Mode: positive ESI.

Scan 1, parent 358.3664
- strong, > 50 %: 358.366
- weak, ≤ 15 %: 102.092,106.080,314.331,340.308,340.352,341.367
Best ion formula, uncertain: C22H48NO2+. RT 368 s.

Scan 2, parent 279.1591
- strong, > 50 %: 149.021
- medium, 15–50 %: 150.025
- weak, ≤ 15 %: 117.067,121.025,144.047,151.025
Composition C16H23O4+; not identified further. This scan alone may not settle the call. Some main peaks are unassigned, so the spectrum may be mixed. RT 382 s.

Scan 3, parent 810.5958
- strong, > 50 %: 184.073 [C5H15NO4P+]
- weak, ≤ 15 %: 146.975,147.003,185.076,226.951,627.508,749.484,751.528 [C43H76O8P+]
Likely the lipid PC 38:4 (C46H84NO8P, [M+H]+). This scan alone may not settle the call. (p = 0.90). RT 413 s.

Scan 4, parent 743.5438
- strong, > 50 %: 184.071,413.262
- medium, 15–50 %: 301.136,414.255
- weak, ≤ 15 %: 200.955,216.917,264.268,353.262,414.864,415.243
Best ion formula, uncertain: C41H77NO8P+. What was isolated is the M+1 isotope of that ion. (p = 0.55). RT 429 s.

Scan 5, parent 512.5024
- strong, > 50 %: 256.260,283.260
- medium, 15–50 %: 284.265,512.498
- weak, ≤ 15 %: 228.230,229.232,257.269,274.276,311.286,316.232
Composition C32H66NO3+; not identified further. This scan alone may not settle the call. Some main peaks are unassigned, so the spectrum may be mixed. RT 455 s.

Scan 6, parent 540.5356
- strong, > 50 %: 256.262 [C16H34NO+],311.291
- medium, 15–50 %: 200.951,283.262 [C18H35O2+],284.292 [C18H38NO+],312.304
- weak, ≤ 15 %: 135.007,257.268,274.270,285.288
Best ion formula, uncertain: C34H70NO3+. This scan alone may not settle the call. (p = 0.75). RT 475 s.

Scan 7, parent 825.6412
- strong, > 50 %: 184.071
- weak, ≤ 15 %: 216.943,226.947,437.181,642.559,642.604,643.561,644.597 [C42H78NO3+],766.588,825.638 [C47H90N2O7P+ precursor]
Best ion formula, uncertain: C47H90N2O7P+. RT 490 s.

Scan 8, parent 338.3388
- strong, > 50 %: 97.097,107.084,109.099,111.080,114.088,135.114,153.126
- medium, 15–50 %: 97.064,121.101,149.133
Composition C22H44NO+; not identified further. This scan alone may not settle the call. Some main peaks are unassigned, so the spectrum may be mixed. RT 496 s.

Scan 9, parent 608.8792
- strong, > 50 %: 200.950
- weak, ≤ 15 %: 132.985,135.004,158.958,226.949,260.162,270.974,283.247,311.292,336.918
Reads as inorganic or metal-containing ion. (p = 0.80). RT 502 s.

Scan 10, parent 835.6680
- strong, > 50 %: 184.072,652.599,653.601
- medium, 15–50 %: 146.977,200.955,226.950,654.601,776.596 [C44H84NNaO6P+],777.600,835.671 [C47H93N2NaO6P+ precursor]
Best ion formula, uncertain: C47H93N2NaO6P+. (p = 0.76). RT 512 s.

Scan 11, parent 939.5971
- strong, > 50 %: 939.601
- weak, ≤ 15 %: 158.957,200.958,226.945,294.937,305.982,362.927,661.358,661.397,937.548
Best ion formula, uncertain: C49H89NaO13P+. This scan alone may not settle the call. RT 517 s.

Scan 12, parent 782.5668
- strong, > 50 %: 184.072 [C5H15NO4P+]
- medium, 15–50 %: 146.979
- weak, ≤ 15 %: 158.965,200.950,226.953,310.926,378.908,599.500 [C39H67O4+],721.491,723.516
Likely the lipid PC 36:4 (C44H80NO8P, [M+H]+). (p = 0.76). RT 521 s.

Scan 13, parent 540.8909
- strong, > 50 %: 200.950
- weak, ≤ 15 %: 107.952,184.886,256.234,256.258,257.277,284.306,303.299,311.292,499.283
Reads as inorganic or metal-containing ion. (p = 0.80). RT 523 s.

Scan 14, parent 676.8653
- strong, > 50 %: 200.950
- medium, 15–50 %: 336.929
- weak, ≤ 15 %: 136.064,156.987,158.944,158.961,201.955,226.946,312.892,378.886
Reads as inorganic or metal-containing ion. (p = 0.80). RT 526 s.

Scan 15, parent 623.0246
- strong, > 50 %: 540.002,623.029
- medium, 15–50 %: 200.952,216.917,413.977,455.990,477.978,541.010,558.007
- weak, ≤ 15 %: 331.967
Reads as inorganic or metal-containing ion. This scan alone may not settle the call. (p = 0.78). RT 528 s.

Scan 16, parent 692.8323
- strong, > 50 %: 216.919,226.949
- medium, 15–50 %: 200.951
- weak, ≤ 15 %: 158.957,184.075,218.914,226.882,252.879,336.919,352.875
Reads as inorganic or metal-containing ion. This scan alone may not settle the call. (p = 0.78). RT 536 s.

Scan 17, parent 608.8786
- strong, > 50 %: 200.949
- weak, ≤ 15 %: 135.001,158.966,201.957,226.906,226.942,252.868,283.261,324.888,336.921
Reads as inorganic or metal-containing ion. (p = 0.80). RT 537 s.

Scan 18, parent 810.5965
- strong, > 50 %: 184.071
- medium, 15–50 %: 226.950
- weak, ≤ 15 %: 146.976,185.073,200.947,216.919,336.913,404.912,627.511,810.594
Composition C44H86NNaO8P+; not identified further. This scan alone may not settle the call. (p = 0.92). RT 542 s.

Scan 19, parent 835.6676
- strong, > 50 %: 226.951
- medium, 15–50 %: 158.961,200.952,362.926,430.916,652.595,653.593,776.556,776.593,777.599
Best ion formula, uncertain: C47H93N2NaO6P+. This scan alone may not settle the call. RT 546 s.

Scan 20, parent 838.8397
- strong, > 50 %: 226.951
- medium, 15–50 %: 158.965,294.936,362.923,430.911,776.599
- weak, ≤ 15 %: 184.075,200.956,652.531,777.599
Likely salt cluster ion: C12H8O20F6Na11+. This scan alone may not settle the call. (p = 0.88). RT 554 s.

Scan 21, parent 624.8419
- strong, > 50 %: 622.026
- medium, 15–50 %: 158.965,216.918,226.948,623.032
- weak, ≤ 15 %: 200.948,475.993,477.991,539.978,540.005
Reads as inorganic or metal-containing ion. This scan alone may not settle the call. (p = 0.73). RT 554 s.

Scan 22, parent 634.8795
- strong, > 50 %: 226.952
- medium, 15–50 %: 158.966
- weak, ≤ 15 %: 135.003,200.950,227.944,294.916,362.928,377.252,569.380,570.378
Reads as inorganic or metal-containing ion. (p = 0.80). RT 563 s.

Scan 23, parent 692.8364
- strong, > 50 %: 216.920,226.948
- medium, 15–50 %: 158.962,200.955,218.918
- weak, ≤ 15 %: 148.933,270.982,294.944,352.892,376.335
Reads as inorganic or metal-containing ion. (p = 0.80). RT 565 s.

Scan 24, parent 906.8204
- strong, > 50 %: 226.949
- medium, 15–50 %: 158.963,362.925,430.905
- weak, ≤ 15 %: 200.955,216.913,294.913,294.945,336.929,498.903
Likely salt cluster ion: C13H13O26Na14+. (p = 0.90). RT 565 s.

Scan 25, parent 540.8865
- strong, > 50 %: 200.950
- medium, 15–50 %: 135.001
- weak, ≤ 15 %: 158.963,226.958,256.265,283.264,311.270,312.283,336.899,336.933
Reads as inorganic or metal-containing ion. (p = 0.80). RT 567 s.

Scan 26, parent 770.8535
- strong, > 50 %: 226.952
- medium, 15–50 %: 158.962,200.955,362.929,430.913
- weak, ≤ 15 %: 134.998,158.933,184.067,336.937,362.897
Likely salt cluster ion: C11H7O18F6Na10+. (p = 0.90). RT 567 s.

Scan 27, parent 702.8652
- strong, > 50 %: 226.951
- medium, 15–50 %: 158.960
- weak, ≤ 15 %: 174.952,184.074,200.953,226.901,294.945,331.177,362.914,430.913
Likely salt cluster ion: C10O10F15Na6+. (p = 0.64). RT 572 s.

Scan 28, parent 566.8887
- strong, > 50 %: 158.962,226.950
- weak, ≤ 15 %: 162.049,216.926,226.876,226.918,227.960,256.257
Reads as inorganic or metal-containing ion. (p = 0.80). RT 576 s.

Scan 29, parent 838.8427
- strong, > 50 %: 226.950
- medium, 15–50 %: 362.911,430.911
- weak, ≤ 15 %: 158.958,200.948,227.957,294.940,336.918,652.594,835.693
Likely salt cluster ion: C12H8O20F6Na11+. This scan alone may not settle the call. (p = 0.88). RT 576 s.

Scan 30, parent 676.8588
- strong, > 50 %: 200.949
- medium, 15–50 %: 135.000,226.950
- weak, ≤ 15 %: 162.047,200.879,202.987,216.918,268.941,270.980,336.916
Reads as inorganic or metal-containing ion. (p = 0.80). RT 582 s.

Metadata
MS platform: maXis
Run type: blank
Method: positive mode LC-MS/MS, maXis
Dataset: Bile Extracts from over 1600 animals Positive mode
